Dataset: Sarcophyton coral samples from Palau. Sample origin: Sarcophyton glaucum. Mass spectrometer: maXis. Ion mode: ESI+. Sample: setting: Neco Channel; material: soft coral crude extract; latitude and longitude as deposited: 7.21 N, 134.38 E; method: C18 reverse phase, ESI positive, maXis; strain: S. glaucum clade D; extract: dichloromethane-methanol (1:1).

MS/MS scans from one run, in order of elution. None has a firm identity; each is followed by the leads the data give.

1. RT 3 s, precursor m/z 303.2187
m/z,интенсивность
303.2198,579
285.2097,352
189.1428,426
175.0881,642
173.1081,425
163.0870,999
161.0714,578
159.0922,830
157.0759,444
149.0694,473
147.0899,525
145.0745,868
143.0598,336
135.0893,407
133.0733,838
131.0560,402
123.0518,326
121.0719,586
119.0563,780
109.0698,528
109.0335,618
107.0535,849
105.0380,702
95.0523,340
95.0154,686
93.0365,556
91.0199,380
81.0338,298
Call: By mass alone: 81.0338 C5H5O+. No confident formula. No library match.

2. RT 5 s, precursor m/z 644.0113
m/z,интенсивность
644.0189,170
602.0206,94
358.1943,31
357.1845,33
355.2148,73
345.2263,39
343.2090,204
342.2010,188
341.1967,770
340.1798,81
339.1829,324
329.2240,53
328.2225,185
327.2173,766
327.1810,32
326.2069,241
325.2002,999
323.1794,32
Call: Likely inorganic or metal-containing ion. This scan alone may not settle the call.

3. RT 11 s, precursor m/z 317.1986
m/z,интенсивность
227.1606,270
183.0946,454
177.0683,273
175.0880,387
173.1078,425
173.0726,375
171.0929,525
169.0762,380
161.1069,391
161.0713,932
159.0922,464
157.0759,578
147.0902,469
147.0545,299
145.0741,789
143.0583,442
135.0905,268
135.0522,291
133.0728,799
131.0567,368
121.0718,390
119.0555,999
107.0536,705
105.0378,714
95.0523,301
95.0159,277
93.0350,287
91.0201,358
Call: By mass alone: 161.1069 C10H13N2+. No confident formula. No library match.

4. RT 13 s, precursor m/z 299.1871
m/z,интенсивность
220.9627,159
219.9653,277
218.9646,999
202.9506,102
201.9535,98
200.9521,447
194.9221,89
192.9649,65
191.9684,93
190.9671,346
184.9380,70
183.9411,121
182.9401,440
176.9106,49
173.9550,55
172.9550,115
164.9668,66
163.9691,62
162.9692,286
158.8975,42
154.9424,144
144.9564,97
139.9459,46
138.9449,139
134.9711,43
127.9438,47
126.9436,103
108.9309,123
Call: Likely inorganic or metal-containing ion.

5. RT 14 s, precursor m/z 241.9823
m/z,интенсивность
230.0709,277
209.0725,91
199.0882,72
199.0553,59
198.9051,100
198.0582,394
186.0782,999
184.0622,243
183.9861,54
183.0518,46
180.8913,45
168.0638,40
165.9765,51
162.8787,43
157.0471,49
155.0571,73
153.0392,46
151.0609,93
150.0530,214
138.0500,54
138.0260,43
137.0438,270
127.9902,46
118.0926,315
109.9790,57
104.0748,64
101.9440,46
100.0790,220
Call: Likely inorganic or metal-containing ion. This scan alone may not settle the call.

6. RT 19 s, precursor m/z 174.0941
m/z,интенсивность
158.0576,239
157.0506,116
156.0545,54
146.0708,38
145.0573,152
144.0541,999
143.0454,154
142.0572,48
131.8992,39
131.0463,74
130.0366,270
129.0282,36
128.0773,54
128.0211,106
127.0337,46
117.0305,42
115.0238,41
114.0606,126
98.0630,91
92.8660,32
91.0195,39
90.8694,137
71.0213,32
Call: No confident formula. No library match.

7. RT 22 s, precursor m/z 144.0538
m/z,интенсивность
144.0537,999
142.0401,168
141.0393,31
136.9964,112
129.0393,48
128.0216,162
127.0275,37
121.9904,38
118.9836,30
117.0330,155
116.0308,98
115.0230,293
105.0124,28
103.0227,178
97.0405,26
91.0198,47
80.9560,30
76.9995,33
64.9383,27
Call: Mass differences fit NH3 to 127.0275. No confident formula. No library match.

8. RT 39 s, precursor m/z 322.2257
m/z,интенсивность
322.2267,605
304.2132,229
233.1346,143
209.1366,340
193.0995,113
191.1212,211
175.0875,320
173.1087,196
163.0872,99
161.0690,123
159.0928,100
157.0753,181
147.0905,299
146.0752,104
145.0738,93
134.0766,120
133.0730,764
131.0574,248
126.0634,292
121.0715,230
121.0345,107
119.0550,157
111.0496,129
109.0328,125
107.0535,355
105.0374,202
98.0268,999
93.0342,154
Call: No confident formula. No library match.

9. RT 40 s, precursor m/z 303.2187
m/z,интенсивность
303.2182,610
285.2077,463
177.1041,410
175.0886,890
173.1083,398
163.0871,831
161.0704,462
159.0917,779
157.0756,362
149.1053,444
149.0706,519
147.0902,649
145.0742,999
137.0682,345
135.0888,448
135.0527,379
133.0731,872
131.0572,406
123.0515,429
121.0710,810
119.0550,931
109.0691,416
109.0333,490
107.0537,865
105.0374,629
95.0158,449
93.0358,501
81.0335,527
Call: Mass differences fit H2O to 285.2077. By mass alone: 81.0335 C5H5O+. No confident formula. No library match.

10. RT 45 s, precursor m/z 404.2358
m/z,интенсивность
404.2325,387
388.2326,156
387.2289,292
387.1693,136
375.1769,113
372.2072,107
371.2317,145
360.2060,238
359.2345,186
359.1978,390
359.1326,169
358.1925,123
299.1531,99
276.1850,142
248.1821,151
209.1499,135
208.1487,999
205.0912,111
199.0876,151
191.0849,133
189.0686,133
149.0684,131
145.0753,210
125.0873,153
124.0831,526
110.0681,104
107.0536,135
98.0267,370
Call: Mass differences fit C2H6O to 358.1925. No confident formula. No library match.

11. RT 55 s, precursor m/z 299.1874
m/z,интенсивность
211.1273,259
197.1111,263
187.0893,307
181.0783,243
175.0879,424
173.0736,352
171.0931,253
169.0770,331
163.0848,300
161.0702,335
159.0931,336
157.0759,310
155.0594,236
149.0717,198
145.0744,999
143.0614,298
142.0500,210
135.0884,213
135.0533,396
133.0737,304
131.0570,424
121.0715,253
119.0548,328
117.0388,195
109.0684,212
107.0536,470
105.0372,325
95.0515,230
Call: No confident formula. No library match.

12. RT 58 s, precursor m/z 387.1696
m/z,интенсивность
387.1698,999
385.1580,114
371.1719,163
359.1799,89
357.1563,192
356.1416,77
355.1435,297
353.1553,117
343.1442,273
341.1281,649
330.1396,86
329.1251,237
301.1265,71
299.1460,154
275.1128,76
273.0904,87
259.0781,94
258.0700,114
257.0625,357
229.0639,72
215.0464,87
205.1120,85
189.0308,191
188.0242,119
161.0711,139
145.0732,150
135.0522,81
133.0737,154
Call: Mass differences fit CH4O to 355.1435, C2H6O to 341.1281. No confident formula. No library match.

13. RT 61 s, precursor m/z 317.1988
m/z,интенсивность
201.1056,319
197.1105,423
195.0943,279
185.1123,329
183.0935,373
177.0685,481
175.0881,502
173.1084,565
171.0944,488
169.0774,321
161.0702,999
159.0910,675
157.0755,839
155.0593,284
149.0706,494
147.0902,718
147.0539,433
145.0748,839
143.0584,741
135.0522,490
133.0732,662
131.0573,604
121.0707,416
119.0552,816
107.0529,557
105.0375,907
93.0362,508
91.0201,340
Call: No confident formula. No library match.

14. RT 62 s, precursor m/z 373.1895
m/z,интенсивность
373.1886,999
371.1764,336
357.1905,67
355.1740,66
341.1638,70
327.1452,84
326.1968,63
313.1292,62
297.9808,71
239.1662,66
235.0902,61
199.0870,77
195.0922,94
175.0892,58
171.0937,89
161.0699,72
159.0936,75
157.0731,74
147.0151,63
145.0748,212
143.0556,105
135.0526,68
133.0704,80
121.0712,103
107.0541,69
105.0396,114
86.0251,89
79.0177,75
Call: Mass differences fit CH4O to 341.1638. By mass alone: 79.0177 C5H3O+. No confident formula. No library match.

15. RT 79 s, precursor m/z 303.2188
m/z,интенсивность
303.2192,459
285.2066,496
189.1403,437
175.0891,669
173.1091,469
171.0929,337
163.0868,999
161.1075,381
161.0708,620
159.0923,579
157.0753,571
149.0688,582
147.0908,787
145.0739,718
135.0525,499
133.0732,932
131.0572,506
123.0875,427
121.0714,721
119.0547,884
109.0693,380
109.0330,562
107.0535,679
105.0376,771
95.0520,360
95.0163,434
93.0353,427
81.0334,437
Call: Mass differences fit H2O to 285.2066. By mass alone: 161.1075 C10H13N2+, 81.0334 C5H5O+. No confident formula. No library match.
